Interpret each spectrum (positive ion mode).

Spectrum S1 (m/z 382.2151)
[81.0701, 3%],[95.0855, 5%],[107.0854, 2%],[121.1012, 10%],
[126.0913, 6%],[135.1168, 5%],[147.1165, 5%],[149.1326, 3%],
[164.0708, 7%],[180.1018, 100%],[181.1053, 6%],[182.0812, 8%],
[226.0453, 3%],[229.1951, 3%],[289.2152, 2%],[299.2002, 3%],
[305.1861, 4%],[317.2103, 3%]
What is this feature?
Low-mass fragments fit 126.0913 C7H12NO+, 121.1012 C9H13+. Formula candidates: C19H32N3O3S+ (score 0.45, explains 91%). Eluted at 204 s.

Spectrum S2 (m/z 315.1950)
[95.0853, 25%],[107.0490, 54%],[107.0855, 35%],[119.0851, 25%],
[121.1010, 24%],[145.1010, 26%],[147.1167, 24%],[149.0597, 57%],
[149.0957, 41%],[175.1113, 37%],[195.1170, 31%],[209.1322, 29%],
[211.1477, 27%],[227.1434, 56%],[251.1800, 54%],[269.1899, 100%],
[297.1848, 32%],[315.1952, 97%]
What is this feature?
Precursor loses H2O to 297.1848, CH2O2 to 269.1899, CH2O2 + H2O to 251.1800. Low-mass fragments fit 147.1167 C11H15+, 145.1010 C11H13+, 121.1010 C9H13+, 119.0851 C9H11+, 107.0855 C8H11+, 107.0490 C7H7O+, 95.0853 C7H11+. Eluted at 207 s.

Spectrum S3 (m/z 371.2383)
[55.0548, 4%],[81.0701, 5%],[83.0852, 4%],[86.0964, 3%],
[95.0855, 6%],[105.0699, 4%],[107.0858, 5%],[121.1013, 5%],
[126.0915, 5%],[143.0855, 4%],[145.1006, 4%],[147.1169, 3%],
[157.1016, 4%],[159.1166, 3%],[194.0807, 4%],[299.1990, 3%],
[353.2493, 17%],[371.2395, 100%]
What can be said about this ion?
Low-mass fragments fit 159.1166 C12H15+, 157.1016 C12H13+, 147.1169 C11H15+, 145.1006 C11H13+, 143.0855 C11H11+, 126.0915 C7H12NO+, 121.1013 C9H13+, 107.0858 C8H11+, 105.0699 C8H9+, 95.0855 C7H11+, 86.0964 C5H12N+, 83.0852 C6H11+, 81.0701 C6H9+, 55.0548 C4H7+. Eluted at 211 s.

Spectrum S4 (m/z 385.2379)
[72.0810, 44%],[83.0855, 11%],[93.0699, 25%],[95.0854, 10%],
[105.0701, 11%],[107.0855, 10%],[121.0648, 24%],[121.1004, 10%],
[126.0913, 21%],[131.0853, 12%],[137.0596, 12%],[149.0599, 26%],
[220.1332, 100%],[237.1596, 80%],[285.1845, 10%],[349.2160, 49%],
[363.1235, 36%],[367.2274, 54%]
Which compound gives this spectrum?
Best ion formula, uncertain: C24H33O4+. A better scan would help confirm this. Eluted at 212 s.

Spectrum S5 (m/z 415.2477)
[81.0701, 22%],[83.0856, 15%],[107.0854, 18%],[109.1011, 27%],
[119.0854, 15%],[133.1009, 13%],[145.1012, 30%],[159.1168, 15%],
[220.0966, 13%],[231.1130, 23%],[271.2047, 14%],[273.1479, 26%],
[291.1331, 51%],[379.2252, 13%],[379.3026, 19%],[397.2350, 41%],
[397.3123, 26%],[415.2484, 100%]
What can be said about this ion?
Composition C25H35O5+; not identified further. Estimated probability 0.98. Eluted at 222 s.
Assigned peaks: 415.2484 C25H35O5+ precursor; 379.2252 C25H31O3+ (loss of 2 H2O); 273.1479 C17H21O3+; 271.2047 C19H27O+; 159.1168 C12H15+; 145.1012 C11H13+; 133.1009 C10H13+; 119.0854 C9H11+; 109.1011 C8H13+; 107.0854 C8H11+; 83.0856 C6H11+; 81.0701 C6H9+

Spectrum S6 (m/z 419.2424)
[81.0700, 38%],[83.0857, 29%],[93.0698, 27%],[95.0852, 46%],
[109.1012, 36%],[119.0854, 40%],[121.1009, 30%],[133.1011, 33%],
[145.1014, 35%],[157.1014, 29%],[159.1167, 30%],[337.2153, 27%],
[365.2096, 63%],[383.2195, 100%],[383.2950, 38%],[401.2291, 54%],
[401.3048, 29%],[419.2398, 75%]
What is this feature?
Low-mass fragments fit 159.1167 C12H15+, 157.1014 C12H13+, 145.1014 C11H13+, 133.1011 C10H13+, 121.1009 C9H13+, 119.0854 C9H11+, 109.1012 C8H13+, 95.0852 C7H11+, 93.0698 C7H9+, 83.0857 C6H11+, 81.0700 C6H9+. Eluted at 224 s.

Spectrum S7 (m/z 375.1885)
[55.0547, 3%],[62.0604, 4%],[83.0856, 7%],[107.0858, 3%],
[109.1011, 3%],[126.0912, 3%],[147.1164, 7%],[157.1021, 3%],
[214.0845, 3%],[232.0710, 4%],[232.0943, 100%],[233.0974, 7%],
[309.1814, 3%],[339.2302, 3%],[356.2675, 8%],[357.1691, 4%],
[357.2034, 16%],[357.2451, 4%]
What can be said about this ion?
Low-mass fragments fit 147.1164 C11H15+, 83.0856 C6H11+. Eluted at 225 s.

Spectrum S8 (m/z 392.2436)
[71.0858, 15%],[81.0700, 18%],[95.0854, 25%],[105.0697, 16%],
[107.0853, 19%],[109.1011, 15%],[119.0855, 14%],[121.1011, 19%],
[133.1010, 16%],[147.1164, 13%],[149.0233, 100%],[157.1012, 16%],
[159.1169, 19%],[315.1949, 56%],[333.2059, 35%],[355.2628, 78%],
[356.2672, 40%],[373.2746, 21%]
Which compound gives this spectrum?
Best ion formula, uncertain: C22H34NO5+. Estimated probability 0.69. Eluted at 229 s.
Assigned peaks: 333.2059 C20H29O4+ (loss of C2H5NO); 315.1949 C20H27O3+ (loss of C2H7NO2); 159.1169 C12H15+; 157.1012 C12H13+; 149.0233 C8H5O3+; 147.1164 C11H15+; 133.1010 C10H13+; 121.1011 C9H13+; 119.0855 C9H11+; 109.1011 C8H13+; 107.0853 C8H11+; 105.0697 C8H9+; 95.0854 C7H11+; 81.0700 C6H9+; 71.0858 C5H11+

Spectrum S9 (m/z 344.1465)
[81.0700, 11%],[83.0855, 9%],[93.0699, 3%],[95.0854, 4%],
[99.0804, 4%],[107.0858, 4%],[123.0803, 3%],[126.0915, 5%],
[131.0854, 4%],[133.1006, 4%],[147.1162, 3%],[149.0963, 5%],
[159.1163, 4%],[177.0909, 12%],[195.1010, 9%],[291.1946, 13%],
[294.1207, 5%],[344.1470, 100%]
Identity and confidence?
Composition C17H23NNaO5+; not identified further. This ion alone may not settle the call. Estimated probability 0.97. Eluted at 229 s.
Assigned peaks: 344.1470 C17H23NNaO5+ precursor; 195.1010 C11H15O3+; 177.0909 C11H13O2+; 159.1163 C12H15+; 149.0963 C10H13O+; 147.1162 C11H15+; 133.1006 C10H13+; 131.0854 C10H11+; 126.0915 C7H12NO+; 123.0803 C8H11O+; 107.0858 C8H11+; 99.0804 C6H11O+; 95.0854 C7H11+; 93.0699 C7H9+; 83.0855 C6H11+; 81.0700 C6H9+

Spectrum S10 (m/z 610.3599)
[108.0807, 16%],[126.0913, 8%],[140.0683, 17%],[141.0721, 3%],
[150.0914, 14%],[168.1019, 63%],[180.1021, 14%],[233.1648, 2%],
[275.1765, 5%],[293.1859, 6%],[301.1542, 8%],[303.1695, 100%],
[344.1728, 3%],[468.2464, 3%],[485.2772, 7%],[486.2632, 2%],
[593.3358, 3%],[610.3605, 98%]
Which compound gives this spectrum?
[M+NH4]+ of C33H44N4O6; best candidate, uncertain: Urobilinogen, CCC1=C(C)C(Cc2[nH]c(Cc3[nH]c(CC4NC(=O)C(C)=C4CC)c(C)c3CCC(=O)O)c(CCC(=O)O)c2C)NC1=O. Class: Tetrapyrroles and derivatives. Estimated probability 0.69. Eluted at 241 s.
Chance of each structure for C33H44N4O6 [M+NH4]+: Urobilinogen, CCC1=C(C)C(Cc2[nH]c(Cc3[nH]c(CC4NC(=O)C(C)=C4CC)c(C)c3CCC(=O)O)c(CCC(=O)O)c2C)NC1=O: 0.69; none of these: 0.31
Assigned peaks: 610.3605 C33H48N5O6+ precursor; 303.1695 C17H23N2O3+; 301.1542 C17H21N2O3+; 293.1859 C16H25N2O3+; 180.1021 C10H14NO2+; 168.1019 C9H14NO2+; 150.0914 C9H12NO+; 140.0683 C5H8N4O+•; 126.0913 C7H12NO+; 108.0807 C7H10N+

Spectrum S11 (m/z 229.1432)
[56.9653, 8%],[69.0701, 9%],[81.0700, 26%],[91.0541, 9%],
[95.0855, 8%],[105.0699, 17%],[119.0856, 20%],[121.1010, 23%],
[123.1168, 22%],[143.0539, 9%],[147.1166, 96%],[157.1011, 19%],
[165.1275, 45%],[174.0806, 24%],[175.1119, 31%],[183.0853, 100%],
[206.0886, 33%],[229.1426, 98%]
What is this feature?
A weak lead: FA 12:2;O2, C12H20O4, [M+H]+. Estimated probability 0.68. Eluted at 243 s.
Assigned peaks: 229.1426 C12H21O4+ precursor; 175.1119 C12H15O+ (loss of 3 H2O); 165.1275 C11H17O+ (loss of CH2O2 + H2O); 157.1011 C12H13+ (loss of H8O4); 147.1166 C11H15+ (loss of CH6O4); 123.1168 C9H15+; 121.1010 C9H13+; 119.0856 C9H11+; 105.0699 C8H9+; 95.0855 C7H11+; 91.0541 C7H7+; 81.0700 C6H9+; 69.0701 C5H9+

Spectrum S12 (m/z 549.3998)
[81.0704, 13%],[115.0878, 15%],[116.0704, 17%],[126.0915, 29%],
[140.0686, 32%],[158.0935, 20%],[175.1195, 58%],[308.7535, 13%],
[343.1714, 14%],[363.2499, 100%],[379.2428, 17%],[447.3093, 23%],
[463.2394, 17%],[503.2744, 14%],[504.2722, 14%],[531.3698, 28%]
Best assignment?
Low-mass fragments fit 126.0915 C7H12NO+, 116.0704 C5H10NO2+, 81.0704 C6H9+. Eluted at 247 s.

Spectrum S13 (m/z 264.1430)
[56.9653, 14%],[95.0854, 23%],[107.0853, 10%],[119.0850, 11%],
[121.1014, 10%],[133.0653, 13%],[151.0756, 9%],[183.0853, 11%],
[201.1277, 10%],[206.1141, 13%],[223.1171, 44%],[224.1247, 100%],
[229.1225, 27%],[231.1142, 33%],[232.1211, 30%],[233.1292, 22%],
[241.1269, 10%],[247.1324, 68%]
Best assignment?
Low-mass fragments fit 121.1014 C9H13+, 119.0850 C9H11+, 107.0853 C8H11+, 95.0854 C7H11+. Eluted at 252 s.

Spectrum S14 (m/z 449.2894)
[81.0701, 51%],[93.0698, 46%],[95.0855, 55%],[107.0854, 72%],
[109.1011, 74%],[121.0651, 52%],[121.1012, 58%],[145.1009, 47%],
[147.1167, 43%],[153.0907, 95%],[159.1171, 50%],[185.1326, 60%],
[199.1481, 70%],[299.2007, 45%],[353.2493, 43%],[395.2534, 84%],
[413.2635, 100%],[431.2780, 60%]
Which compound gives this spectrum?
Composition C26H41O6+; not identified further. Estimated probability 1.00. Eluted at 266 s.
Assigned peaks: 431.2780 C26H39O5+ (loss of H2O); 299.2007 C20H27O2+; 199.1481 C15H19+; 185.1326 C14H17+; 159.1171 C12H15+; 153.0907 C9H13O2+; 147.1167 C11H15+; 145.1009 C11H13+; 121.1012 C9H13+; 121.0651 C8H9O+; 109.1011 C8H13+; 107.0854 C8H11+; 95.0855 C7H11+; 93.0698 C7H9+; 81.0701 C6H9+

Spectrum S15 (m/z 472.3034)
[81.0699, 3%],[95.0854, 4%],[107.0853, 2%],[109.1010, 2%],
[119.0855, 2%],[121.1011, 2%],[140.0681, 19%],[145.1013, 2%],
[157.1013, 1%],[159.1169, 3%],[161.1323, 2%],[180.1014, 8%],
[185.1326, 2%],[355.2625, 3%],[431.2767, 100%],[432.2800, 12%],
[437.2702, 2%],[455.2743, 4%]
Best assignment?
[M+Na]+ of C26H43NO5; probably Glycoursodeoxycholic acid, CC(CCC(=O)NCC(=O)O)C1CCC2C3C(O)CC4CC(O)CCC4(C)C3CCC12C or a near isomer. This ion alone may not settle the call. Estimated probability 0.84. Eluted at 273 s.
Assigned peaks: 431.2767 C24H40NaO5+ (loss of C2H3N); 180.1014 C10H14NO2+; 140.0681 C5H11NNaO2+

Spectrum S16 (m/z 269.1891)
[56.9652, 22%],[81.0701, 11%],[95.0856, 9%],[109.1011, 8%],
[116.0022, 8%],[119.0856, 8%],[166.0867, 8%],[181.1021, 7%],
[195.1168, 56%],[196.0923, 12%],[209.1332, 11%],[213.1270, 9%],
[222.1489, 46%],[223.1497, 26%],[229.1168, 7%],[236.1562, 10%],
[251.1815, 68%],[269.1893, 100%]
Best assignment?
Composition C19H25O+; not identified further. A better scan would help confirm this. Eluted at 277 s.

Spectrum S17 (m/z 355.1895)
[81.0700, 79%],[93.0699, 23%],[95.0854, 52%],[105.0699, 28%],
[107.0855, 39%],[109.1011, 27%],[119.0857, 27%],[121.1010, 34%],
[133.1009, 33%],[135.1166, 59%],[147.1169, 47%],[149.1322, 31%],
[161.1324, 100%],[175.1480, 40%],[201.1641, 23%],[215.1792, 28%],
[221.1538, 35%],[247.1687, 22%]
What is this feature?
Best ion formula, uncertain: C20H28NaO4+. A better scan would help confirm this. Estimated probability 0.63. Eluted at 281 s.
Assigned peaks: 247.1687 C16H23O2+; 221.1538 C14H21O2+; 215.1792 C16H23+; 201.1641 C15H21+; 175.1480 C13H19+; 161.1324 C12H17+; 149.1322 C11H17+; 147.1169 C11H15+; 135.1166 C10H15+; 133.1009 C10H13+; 121.1010 C9H13+; 119.0857 C9H11+; 109.1011 C8H13+; 107.0855 C8H11+; 105.0699 C8H9+; 95.0854 C7H11+; 93.0699 C7H9+; 81.0700 C6H9+

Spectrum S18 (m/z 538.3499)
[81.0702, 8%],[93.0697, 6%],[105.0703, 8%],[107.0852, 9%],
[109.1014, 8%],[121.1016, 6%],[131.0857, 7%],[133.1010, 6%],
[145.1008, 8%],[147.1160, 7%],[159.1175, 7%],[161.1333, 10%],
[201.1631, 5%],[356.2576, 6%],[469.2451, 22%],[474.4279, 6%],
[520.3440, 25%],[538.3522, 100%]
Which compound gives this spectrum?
Low-mass fragments fit 145.1008 C11H13+, 133.1010 C10H13+, 131.0857 C10H11+, 121.1016 C9H13+, 109.1014 C8H13+, 107.0852 C8H11+, 105.0703 C8H9+, 93.0697 C7H9+, 81.0702 C6H9+. Eluted at 283 s.

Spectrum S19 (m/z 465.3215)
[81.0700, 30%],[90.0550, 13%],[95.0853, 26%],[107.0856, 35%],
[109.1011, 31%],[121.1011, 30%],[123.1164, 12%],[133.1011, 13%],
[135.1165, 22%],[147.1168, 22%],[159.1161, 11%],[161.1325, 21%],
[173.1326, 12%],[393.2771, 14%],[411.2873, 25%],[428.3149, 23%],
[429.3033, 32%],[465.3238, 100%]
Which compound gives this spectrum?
Low-mass fragments fit 173.1326 C13H17+, 161.1325 C12H17+, 159.1161 C12H15+, 147.1168 C11H15+, 135.1165 C10H15+, 133.1011 C10H13+, 123.1164 C9H15+, 121.1011 C9H13+, 109.1011 C8H13+, 107.0856 C8H11+, 95.0853 C7H11+, 90.0550 C3H8NO2+, 81.0700 C6H9+. Eluted at 284 s.

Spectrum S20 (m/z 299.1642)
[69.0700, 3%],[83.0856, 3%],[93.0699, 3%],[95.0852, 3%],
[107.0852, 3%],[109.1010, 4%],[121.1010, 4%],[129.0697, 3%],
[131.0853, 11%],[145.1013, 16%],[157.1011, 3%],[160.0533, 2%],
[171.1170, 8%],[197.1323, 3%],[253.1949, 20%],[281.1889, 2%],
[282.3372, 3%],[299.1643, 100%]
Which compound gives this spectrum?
Composition C19H23O3+; not identified further. Estimated probability 0.99. Eluted at 285 s.
Assigned peaks: 299.1643 C19H23O3+ precursor; 197.1323 C15H17+; 171.1170 C13H15+; 157.1011 C12H13+; 145.1013 C11H13+; 131.0853 C10H11+; 129.0697 C10H9+; 121.1010 C9H13+; 109.1010 C8H13+; 107.0852 C8H11+; 95.0852 C7H11+; 93.0699 C7H9+; 83.0856 C6H11+; 69.0700 C5H9+

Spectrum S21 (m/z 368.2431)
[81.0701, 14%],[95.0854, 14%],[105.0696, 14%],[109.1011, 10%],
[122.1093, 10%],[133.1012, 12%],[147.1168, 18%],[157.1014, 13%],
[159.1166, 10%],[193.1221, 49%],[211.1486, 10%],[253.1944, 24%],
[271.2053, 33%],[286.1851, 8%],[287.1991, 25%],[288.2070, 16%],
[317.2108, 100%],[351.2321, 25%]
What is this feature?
Likely formula C20H30O5 ([M+NH4]+, ion C20H34NO5+). Estimated probability 0.90. Eluted at 288 s.
Assigned peaks: 271.2053 C19H27O+ (loss of CH7NO4); 253.1944 C19H25+; 193.1221 C12H17O2+; 159.1166 C12H15+; 157.1014 C12H13+; 147.1168 C11H15+; 133.1012 C10H13+; 109.1011 C8H13+; 105.0696 C8H9+; 95.0854 C7H11+; 81.0701 C6H9+

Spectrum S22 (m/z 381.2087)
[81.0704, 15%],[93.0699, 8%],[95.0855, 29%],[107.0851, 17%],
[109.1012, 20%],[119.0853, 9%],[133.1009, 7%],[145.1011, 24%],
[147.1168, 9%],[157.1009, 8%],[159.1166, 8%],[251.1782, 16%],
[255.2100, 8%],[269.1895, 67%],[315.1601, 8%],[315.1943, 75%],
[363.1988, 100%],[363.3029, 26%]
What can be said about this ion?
Best ion formula, uncertain: C21H33O4S+. Estimated probability 0.54. Eluted at 304 s.
Assigned peaks: 363.1988 C21H31O3S+ (loss of H2O); 315.1943 C20H27O3+ (loss of CH6OS); 269.1895 C19H25O+; 255.2100 C19H27+; 251.1782 C19H23+; 159.1166 C12H15+; 157.1009 C12H13+; 147.1168 C11H15+; 145.1011 C11H13+; 133.1009 C10H13+; 119.0853 C9H11+; 109.1012 C8H13+; 107.0851 C8H11+; 95.0855 C7H11+; 93.0699 C7H9+; 81.0704 C6H9+

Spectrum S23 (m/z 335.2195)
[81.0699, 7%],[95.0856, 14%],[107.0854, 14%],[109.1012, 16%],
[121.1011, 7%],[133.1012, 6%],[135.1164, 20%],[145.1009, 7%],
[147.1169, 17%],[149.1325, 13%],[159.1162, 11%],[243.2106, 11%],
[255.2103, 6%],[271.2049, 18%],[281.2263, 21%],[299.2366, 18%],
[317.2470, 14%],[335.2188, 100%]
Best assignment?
Precursor loses CH2O2 + H2O to 271.2049. Low-mass fragments fit 159.1162 C12H15+, 149.1325 C11H17+, 145.1009 C11H13+, 135.1164 C10H15+, 133.1012 C10H13+, 121.1011 C9H13+, 109.1012 C8H13+, 107.0854 C8H11+, 95.0856 C7H11+, 81.0699 C6H9+. Eluted at 313 s.

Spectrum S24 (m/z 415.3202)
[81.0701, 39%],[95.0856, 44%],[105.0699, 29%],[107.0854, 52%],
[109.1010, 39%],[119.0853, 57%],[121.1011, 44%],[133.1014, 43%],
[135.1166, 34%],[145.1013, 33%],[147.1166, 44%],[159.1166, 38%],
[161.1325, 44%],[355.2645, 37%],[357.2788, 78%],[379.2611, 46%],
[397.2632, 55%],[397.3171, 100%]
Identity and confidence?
Low-mass fragments fit 161.1325 C12H17+, 159.1166 C12H15+, 147.1166 C11H15+, 145.1013 C11H13+, 135.1166 C10H15+, 133.1014 C10H13+, 121.1011 C9H13+, 119.0853 C9H11+, 109.1010 C8H13+, 107.0854 C8H11+, 105.0699 C8H9+, 95.0856 C7H11+, 81.0701 C6H9+. Eluted at 317 s.

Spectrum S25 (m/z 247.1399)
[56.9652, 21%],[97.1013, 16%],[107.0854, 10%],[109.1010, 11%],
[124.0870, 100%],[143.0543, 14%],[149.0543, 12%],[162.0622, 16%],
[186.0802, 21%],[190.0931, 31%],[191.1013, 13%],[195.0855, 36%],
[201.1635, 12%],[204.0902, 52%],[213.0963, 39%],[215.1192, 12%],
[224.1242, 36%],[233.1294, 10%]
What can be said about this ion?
Low-mass fragments fit 124.0870 C6H10N3+, 109.1010 C8H13+, 107.0854 C8H11+, 97.1013 C7H13+. Eluted at 325 s.

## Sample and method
Species: Rattus norvegicus
Instrument: maXis
Run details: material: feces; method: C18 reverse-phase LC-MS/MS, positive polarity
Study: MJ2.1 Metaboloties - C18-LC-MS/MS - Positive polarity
